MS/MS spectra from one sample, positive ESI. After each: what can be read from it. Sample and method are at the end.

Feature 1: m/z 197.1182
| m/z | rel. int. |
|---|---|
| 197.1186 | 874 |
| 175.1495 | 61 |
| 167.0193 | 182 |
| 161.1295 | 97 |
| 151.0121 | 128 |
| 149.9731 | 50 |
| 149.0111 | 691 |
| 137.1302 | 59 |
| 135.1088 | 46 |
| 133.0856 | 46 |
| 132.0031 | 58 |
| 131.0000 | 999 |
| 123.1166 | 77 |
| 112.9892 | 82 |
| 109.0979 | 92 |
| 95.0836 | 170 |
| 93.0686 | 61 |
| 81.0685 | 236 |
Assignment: By mass alone: 123.1166 C9H15+. It comes off at 592 s.

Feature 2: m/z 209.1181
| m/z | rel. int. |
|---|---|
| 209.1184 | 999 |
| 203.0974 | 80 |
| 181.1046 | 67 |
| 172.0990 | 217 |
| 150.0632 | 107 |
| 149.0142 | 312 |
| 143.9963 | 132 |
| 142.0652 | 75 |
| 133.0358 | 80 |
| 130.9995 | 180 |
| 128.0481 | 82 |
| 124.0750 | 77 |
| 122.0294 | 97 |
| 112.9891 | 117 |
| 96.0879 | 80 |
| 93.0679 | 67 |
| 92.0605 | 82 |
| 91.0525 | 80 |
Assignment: By mass alone: 142.0652 C10H8N+. It comes off at 591 s.

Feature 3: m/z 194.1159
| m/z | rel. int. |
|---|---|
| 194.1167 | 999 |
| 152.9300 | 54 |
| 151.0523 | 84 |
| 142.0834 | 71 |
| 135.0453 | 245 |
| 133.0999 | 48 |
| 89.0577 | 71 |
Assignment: Best ion formula, uncertain: C11H16NO2+. A better scan would help confirm this. It comes off at 597 s.

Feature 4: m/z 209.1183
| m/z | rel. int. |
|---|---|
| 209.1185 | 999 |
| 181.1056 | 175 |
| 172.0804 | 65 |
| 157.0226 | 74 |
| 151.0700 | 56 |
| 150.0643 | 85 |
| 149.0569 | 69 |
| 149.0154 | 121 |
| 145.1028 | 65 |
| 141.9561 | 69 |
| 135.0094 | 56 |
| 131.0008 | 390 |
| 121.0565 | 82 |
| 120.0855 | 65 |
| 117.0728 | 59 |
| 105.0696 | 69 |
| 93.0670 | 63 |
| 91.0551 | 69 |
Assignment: Losses from the precursor: CH2O2 + H2O to 145.1028. By mass alone: 105.0696 C8H9+. It comes off at 584 s.

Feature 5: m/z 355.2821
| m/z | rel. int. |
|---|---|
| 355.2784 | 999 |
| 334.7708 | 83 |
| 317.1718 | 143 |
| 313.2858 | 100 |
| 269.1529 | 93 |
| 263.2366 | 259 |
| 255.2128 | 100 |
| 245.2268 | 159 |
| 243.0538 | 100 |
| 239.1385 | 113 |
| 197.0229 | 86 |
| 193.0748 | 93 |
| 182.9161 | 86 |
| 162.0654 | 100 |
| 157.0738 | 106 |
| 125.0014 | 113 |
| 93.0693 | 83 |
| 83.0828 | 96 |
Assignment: Best ion formula, uncertain: C21H39O4+. It comes off at 595 s.

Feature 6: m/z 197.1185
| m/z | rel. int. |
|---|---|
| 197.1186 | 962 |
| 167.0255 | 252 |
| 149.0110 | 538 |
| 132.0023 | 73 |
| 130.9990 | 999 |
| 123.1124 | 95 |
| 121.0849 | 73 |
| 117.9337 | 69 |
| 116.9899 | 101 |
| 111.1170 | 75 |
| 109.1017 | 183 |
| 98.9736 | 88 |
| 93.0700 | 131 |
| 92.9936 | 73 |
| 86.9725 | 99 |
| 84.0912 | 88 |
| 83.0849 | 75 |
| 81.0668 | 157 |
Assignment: By mass alone: 121.0849 C5H13O3+, 111.1170 C8H15+, 93.0700 C7H9+, 83.0849 C6H11+. It comes off at 594 s.

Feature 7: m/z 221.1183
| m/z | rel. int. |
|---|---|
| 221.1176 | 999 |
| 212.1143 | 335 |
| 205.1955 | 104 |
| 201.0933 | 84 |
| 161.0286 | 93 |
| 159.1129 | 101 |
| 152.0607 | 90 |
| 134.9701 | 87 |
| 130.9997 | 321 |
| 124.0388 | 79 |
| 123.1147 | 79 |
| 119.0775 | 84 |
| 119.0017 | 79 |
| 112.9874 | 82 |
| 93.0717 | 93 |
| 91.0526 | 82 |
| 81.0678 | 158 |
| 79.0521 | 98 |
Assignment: Unknown. It comes off at 584 s.

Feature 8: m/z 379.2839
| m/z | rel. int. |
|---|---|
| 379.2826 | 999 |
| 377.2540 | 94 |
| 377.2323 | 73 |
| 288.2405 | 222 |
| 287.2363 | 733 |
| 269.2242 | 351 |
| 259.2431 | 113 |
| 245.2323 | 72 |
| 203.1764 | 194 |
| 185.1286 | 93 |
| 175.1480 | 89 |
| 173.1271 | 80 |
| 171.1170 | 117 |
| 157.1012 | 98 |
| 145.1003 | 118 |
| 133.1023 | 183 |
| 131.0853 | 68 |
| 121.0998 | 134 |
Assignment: Ion C23H39O4+, likely [M+H]+ of C23H38O4; structure open. (p = 0.94). It comes off at 589 s.
Peak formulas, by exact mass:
121.0998 = C9H13+
131.0853 = C10H11+
145.1003 = C11H13+
175.1480 = C13H19+
203.1764 = C15H23+
269.2242 = C20H29+
287.2363 = C20H31O+
379.2826 = C23H39O4+ precursor

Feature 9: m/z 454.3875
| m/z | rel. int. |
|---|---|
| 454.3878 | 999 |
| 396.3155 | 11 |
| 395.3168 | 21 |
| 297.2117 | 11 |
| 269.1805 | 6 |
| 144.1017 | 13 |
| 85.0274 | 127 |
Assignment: Tentatively the lipid CAR 20:1 (C27H52NO4, [M]+). (p = 0.59). It comes off at 582 s.
Peak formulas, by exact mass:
85.0274 = C4H5O2+
144.1017 = C7H14NO2+
454.3878 = C27H52NO4+ precursor

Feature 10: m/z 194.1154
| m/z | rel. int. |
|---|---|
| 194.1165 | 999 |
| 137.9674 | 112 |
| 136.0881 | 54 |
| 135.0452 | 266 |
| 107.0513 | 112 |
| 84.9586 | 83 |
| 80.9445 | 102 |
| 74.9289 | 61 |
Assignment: Best ion formula, uncertain: C11H16NO2+. A better scan would help confirm this. It comes off at 598 s.

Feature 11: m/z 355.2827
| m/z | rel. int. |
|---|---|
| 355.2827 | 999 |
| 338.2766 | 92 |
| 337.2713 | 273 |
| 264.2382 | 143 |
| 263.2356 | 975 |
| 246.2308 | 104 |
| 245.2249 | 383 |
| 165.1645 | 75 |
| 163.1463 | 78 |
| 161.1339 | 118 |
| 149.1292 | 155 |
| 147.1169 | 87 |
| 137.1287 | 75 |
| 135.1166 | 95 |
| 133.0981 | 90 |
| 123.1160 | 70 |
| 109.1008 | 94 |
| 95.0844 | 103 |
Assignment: Tentatively the lipid MG 18:2 (C21H38O4, [M+H]+). (p = 0.57). It comes off at 593 s.
Peak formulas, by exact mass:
95.0844 = C7H11+
109.1008 = C8H13+
123.1160 = C9H15+
135.1166 = C10H15+
147.1169 = C11H15+
163.1463 = C12H19+
245.2249 = C18H29+
263.2356 = C18H31O+
337.2713 = C21H37O3+
355.2827 = C21H39O4+ precursor

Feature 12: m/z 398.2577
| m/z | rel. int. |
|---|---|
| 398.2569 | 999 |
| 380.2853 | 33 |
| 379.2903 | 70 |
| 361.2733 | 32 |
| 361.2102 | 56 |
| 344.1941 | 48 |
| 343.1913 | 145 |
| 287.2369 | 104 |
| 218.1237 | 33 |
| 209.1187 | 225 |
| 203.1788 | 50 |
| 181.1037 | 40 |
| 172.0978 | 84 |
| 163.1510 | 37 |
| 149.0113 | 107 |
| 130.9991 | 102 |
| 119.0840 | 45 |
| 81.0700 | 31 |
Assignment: By mass alone: 81.0700 C6H9+. It comes off at 589 s.

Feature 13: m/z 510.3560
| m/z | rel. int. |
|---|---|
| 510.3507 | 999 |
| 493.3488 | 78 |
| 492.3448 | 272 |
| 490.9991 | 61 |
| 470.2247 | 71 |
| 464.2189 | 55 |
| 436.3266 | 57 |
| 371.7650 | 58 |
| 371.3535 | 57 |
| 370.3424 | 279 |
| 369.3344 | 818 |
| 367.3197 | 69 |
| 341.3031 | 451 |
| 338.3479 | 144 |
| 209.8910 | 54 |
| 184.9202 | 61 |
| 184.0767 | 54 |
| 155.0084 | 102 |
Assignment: Best ion formula, uncertain: C25H53NO7P+. Likely class: Glycerophospholipids. (p = 0.74). It comes off at 599 s.
Peak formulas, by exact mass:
155.0084 = C3H8O5P+
341.3031 = C21H41O3+
367.3197 = C23H43O3+
369.3344 = C23H45O3+
510.3507 = C25H53NO7P+ precursor

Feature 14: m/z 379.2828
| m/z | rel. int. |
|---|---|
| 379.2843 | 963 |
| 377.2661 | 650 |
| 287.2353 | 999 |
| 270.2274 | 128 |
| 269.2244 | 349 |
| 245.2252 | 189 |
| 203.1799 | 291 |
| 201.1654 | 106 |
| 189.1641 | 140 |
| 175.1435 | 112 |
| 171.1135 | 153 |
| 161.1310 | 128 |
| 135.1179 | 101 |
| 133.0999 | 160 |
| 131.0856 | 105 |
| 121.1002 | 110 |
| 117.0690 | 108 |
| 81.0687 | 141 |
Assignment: Ion C23H39O4+, likely [M+H]+ of C23H38O4; structure open. (p = 0.96). It comes off at 590 s.
Peak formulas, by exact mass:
81.0687 = C6H9+
117.0690 = C9H9+
121.1002 = C9H13+
131.0856 = C10H11+
133.0999 = C10H13+
161.1310 = C12H17+
245.2252 = C18H29+
269.2244 = C20H29+
287.2353 = C20H31O+
379.2843 = C23H39O4+ precursor

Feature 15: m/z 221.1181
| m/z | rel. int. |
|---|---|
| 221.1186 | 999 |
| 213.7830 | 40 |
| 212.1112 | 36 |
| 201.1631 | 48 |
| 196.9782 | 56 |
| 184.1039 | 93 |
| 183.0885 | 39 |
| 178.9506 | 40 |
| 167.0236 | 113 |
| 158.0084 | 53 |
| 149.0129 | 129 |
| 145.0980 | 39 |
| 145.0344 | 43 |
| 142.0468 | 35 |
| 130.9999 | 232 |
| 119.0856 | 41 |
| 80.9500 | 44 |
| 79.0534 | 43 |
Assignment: By mass alone: 119.0856 C9H11+, 79.0534 C6H7+. It comes off at 587 s.

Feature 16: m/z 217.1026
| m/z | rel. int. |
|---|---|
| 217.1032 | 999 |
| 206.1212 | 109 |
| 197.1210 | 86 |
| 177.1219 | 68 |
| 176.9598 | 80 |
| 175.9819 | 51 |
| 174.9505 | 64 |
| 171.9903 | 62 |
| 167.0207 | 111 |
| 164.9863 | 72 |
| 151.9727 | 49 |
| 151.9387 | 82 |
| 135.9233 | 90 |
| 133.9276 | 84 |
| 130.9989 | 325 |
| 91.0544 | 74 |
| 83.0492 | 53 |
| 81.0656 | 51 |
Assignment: No annotation. It comes off at 586 s.

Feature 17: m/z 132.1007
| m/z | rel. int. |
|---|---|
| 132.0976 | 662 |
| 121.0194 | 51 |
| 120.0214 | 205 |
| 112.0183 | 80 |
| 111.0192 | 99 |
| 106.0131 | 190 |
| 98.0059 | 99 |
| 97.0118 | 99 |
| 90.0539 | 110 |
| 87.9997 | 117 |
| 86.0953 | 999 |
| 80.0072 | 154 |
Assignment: Losses from the precursor: C3H6 to 90.0539, CH2O2 to 86.0953. By mass alone: 90.0539 C3H8NO2+, 86.0953 C5H12N+. Often a marker: 86.0953 (leucine or isoleucine immonium); isomers are possible. Formula candidates: C6H14NO2+ (30% of fragment height). It comes off at 604 s.

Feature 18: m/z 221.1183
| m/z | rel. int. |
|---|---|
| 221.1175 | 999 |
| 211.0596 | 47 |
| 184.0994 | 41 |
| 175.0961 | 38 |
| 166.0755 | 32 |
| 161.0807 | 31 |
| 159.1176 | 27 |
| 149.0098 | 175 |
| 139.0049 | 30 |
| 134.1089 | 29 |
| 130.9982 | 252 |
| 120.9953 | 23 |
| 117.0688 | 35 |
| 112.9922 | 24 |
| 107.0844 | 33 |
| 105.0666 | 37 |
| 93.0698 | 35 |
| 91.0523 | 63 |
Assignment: By mass alone: 93.0698 C7H9+. It comes off at 585 s.

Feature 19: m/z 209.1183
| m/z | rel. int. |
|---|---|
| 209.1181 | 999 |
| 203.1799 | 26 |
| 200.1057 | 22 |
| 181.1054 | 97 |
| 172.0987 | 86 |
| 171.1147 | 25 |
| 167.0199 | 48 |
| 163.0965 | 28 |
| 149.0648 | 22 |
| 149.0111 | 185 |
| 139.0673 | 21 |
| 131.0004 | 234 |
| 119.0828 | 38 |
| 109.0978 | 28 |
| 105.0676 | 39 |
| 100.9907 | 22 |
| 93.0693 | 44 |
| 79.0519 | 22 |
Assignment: By mass alone: 93.0693 C7H9+. It comes off at 590 s.

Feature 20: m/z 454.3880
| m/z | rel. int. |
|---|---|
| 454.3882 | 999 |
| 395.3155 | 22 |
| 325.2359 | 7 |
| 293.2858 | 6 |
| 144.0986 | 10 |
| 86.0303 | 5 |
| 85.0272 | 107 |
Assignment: Tentatively the lipid CAR 20:1 (C27H52NO4, [M]+). (p = 0.61). It comes off at 584 s.
Peak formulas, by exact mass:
85.0272 = C4H5O2+
325.2359 = C19H33O4+
454.3882 = C27H52NO4+ precursor

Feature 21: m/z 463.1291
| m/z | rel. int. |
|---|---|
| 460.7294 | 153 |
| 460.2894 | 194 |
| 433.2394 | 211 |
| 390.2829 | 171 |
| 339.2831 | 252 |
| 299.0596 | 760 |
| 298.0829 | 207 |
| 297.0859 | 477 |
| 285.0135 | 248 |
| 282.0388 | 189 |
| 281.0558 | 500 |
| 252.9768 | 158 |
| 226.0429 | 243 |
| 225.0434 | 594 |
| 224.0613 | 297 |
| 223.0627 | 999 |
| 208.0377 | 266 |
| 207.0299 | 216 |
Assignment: Best ion formula, uncertain: C23H22F3N2O3S+. A better scan would help confirm this. (p = 0.79). It comes off at 606 s.

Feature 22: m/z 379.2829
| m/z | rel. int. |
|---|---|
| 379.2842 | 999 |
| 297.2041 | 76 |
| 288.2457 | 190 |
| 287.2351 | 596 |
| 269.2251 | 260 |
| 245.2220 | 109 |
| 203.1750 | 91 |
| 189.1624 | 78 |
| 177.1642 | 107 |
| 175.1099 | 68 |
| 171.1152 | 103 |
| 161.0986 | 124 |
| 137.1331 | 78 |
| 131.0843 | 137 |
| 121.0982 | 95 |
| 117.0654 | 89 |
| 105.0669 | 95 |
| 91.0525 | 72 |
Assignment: Tentatively the lipid MG 20:4 (C23H38O4, [M+H]+). (p = 0.56). It comes off at 589 s.
Peak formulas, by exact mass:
91.0525 = C7H7+
131.0843 = C10H11+
171.1152 = C13H15+
175.1099 = C12H15O+
189.1624 = C14H21+
269.2251 = C20H29+
287.2351 = C20H31O+
297.2041 = C17H29O4+
379.2842 = C23H39O4+ precursor

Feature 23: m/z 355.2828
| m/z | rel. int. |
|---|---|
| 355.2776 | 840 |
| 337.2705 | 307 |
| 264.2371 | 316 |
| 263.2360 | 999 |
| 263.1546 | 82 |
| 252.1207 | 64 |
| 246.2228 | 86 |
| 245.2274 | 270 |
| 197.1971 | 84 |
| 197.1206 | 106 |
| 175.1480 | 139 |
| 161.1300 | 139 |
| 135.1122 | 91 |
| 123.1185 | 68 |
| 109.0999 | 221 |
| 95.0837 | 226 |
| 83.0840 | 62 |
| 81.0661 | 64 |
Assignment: Losses from the precursor: H2O to 337.2705. By mass alone: 109.0999 C8H13+, 83.0840 C6H11+. It comes off at 592 s.

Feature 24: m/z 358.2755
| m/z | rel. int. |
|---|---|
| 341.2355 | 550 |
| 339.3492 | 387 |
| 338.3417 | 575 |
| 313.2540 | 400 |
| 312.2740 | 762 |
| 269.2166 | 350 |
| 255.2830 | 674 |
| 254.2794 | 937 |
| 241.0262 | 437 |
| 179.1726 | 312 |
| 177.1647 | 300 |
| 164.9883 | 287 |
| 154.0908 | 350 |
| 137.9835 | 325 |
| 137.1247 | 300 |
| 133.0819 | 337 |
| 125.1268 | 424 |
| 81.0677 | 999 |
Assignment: Losses from the precursor: CH3NO to 313.2540. It comes off at 609 s.

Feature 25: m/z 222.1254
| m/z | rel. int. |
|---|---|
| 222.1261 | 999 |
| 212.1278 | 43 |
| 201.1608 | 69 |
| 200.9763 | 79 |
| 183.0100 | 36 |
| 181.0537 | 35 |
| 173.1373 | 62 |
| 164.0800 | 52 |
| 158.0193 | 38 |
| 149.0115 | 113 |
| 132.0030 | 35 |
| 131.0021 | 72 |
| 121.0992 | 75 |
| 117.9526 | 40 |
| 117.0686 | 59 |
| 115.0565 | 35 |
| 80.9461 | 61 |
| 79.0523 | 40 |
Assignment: By mass alone: 117.0686 C9H9+. It comes off at 600 s.

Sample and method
Sample origin: Mus musculus
Acquired on: Bruker impact HD (Q-TOF)
Preparation in this study: Tissue and biofluid extracts analysed by LC-MS/MS on a Bruker impact HD Q-TOF.
Run details: time: embryonic day 17.5
Title: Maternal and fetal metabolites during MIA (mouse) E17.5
Keywords: Microbiome, pregnancy, fetomaternal
